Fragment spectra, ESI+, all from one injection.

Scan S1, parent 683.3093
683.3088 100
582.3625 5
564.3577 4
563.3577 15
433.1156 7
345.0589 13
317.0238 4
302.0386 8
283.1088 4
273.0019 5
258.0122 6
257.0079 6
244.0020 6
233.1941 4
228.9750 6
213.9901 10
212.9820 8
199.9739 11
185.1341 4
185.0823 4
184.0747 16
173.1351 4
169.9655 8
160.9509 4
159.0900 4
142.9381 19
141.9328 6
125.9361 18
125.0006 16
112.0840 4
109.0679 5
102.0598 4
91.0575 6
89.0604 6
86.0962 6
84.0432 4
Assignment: By mass alone: 89.0604 C4H9O2+, 86.0962 C5H12N+. Commonly read as 89.0604 (polyethylene glycol unit), though other structures fit. No formula scored well. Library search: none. tR 4.2 min.

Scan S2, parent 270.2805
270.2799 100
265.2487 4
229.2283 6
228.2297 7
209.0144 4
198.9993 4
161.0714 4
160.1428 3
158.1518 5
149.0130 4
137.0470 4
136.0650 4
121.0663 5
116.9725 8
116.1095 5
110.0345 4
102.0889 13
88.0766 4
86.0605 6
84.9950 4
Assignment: Tentative composition C17H36NO+. This scan alone may not settle the call. tR 4.2 min.

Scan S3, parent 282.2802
282.2786 29 C18H36NO+ precursor
266.2570 11
264.2531 11
263.2320 15
263.1759 15
258.8983 11
245.2281 29
241.2405 11
194.1997 12
169.0159 13
149.1249 11
147.1145 16
135.1181 57 C10H15+
134.9572 10
129.0804 13
123.1176 11 C9H15+
121.0988 13
119.0855 25 C9H11+
111.0803 15 C7H11O+
110.1029 11
109.1023 23 C8H13+
108.0941 11
107.0856 34 C8H11+
105.0694 20 C8H9+
100.0924 10
100.0752 24 C5H10NO+
97.1007 39 C7H13+
95.0864 91 C7H11+
93.0695 65 C7H9+
92.0567 18
91.0541 11 C7H7+
83.0841 72
83.0505 13 C5H7O+
81.0706 100 C6H9+
80.0614 15
79.0539 48 C6H7+
Assignment: Likely formula C18H35NO ([M+H]+, ion C18H36NO+). Estimated probability 0.86. tR 4.2 min.

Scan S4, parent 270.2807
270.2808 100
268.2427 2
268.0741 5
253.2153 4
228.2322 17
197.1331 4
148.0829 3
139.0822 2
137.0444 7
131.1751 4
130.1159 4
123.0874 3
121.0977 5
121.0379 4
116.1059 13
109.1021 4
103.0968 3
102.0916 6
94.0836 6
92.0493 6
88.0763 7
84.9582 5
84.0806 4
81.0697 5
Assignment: Tentative composition C17H36NO+. tR 4.2 min.

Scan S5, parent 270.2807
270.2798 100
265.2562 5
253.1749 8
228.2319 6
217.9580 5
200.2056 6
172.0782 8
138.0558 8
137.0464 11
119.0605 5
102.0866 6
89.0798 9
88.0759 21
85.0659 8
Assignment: Likely formula C17H35NO ([M+H]+, ion C17H36NO+). tR 4.2 min.

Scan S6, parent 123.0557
123.0557 100 C6H7N2O+ precursor
106.0268 3
96.0441 12 C5H6NO+ (HCN lost)
83.0606 3
81.0431 3
80.9287 2
80.0495 45 C5H6N+ (HNCO lost)
78.0349 5 C5H4N+ (CH3NO lost)
Assignment: [M+H]+ of C6H6N2O, probably Nicotinamide, NC(=O)c1cccnc1. Class: Pyridines and derivatives. Estimated probability 0.89. tR 4.3 min.
Structure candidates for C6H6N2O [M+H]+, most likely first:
Nicotinamide, NC(=O)c1cccnc1, p=89%
not listed, p=11%

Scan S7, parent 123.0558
123.0564 100 C6H7N2O+ precursor
107.0366 3
106.0299 3 C6H4NO+ (NH3 lost)
105.0421 2
96.0465 11
80.9380 3
80.0494 44 C5H6N+ (HNCO lost)
78.0350 12 C5H4N+ (CH3NO lost)
Assignment: [M+H]+ of C6H6N2O, probably Nicotinamide, NC(=O)c1cccnc1. Class: Pyridines and derivatives. Estimated probability 0.90. tR 4.3 min.
Structure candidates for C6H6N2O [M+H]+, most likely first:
Nicotinamide, NC(=O)c1cccnc1, p=90%
not listed, p=10%

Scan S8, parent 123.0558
123.0554 100 C6H7N2O+ precursor
105.0675 4
96.0453 12 C5H6NO+ (HCN lost)
80.0493 41 C5H6N+ (HNCO lost)
78.0332 19 C5H4N+ (CH3NO lost)
Assignment: [M+H]+ of C6H6N2O, probably Nicotinamide, NC(=O)c1cccnc1. Estimated probability 0.89. tR 4.3 min.
Structure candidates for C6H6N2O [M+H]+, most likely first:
Nicotinamide, NC(=O)c1cccnc1, p=89%
not listed, p=11%

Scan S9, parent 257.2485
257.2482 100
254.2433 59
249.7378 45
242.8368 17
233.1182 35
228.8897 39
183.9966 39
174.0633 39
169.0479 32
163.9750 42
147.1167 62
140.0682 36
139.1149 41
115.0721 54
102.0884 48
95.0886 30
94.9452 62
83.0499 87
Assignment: Tentative composition C16H33O2+. tR 4.3 min.

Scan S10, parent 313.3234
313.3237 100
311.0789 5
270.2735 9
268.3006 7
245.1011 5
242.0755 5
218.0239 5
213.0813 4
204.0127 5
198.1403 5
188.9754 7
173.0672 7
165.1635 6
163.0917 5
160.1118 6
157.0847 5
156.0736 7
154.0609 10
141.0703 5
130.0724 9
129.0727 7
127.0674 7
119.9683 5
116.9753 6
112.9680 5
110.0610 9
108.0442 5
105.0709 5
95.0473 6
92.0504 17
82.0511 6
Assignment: Mass differences fit CH3NO to 268.3006. By mass alone: 110.0610 C6H8NO+, 105.0709 C8H9+, 92.0504 C6H6N+. No formula scored well. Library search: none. tR 4.4 min.

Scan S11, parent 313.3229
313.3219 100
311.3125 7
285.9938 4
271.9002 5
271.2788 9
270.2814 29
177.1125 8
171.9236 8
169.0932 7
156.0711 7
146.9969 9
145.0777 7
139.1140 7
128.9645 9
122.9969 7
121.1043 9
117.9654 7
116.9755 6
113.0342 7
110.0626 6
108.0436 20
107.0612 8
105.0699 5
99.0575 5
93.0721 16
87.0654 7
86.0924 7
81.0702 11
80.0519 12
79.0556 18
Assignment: By mass alone: 113.0342 C4H5N2O2+, 105.0699 C8H9+, 81.0702 C6H9+, 79.0556 C6H7+. Candidate ion formulas, none certain: C19H41N2O+ 0.10. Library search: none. tR 4.4 min.

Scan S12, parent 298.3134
298.3123 98 C19H40NO+ precursor
296.2941 8
260.0672 3
258.2712 3
257.2651 20
256.2655 100 C16H34NO+ (C3H6 lost)
242.2792 5
238.2607 5
233.8931 4
226.8984 4
221.0455 5
175.9196 3
173.9222 5
172.1722 5
157.9758 4
136.0626 6
116.1081 7 C6H14NO+
102.0970 7
98.9853 4
93.0712 6 C7H9+
91.0518 6
88.0761 20 C4H10NO+
87.0449 5
86.0593 11 C4H8NO+
83.0855 14 C6H11+
82.0577 6
Assignment: Likely formula C19H39NO ([M+H]+, ion C19H40NO+). Estimated probability 0.77. tR 4.4 min.

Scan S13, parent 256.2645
256.2649 100 C16H34NO+ precursor
238.2524 10 C16H32N+ (H2O lost)
228.8942 2
225.8913 2
223.1143 2
201.1174 1
192.9620 2
182.1946 2
174.0611 2
151.9792 2
140.9495 2
115.9636 1
102.0926 2 C5H12NO+
99.0982 2
98.0942 11
97.1018 2 C7H13+
96.0811 1
88.0753 3 C4H10NO+
85.0867 2
84.0800 36 C5H10N+
83.0849 5 C6H11+
81.0675 3
79.0529 4
77.9332 2
76.9500 1
Assignment: Tentative composition C16H34NO+. This scan alone may not settle the call. Estimated probability 0.89. tR 4.4 min.
Structure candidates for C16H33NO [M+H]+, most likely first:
2-hexan-2-yl-4,4,6-trimethyl-2-propyl-1,3-oxazinane, CCCCC(C)C1(CCC)NC(C)(C)CC(C)O1, p=7%
CC1(O)CCCCCCCCCCCCCNC1 (in silico), p=3%
not listed, p=90%

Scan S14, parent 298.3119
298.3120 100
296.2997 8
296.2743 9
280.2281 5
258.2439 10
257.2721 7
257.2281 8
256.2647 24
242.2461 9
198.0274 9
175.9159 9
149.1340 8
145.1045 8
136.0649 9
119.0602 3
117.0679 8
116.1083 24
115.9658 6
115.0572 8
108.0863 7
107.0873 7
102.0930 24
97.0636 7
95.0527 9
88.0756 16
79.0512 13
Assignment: Likely formula C19H39NO ([M+H]+, ion C19H40NO+). tR 4.5 min.

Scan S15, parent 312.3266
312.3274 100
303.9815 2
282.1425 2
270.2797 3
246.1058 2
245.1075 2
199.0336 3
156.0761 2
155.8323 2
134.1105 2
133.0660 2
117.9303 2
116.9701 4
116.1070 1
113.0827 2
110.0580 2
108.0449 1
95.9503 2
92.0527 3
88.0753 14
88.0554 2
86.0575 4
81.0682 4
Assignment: Tentative composition C20H42NO+. tR 4.5 min.

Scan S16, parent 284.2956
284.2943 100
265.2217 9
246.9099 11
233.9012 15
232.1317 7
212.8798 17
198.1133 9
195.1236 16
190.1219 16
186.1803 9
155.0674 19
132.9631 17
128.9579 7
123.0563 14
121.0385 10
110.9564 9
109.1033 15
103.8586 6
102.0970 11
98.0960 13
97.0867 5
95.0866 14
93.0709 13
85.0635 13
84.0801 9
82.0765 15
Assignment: Likely formula C18H37NO ([M+H]+, ion C18H38NO+). tR 4.5 min.

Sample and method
Organism: Mus musculus
Acquired on: maXis
Material: heart tissue
Health: uninfected control
Study: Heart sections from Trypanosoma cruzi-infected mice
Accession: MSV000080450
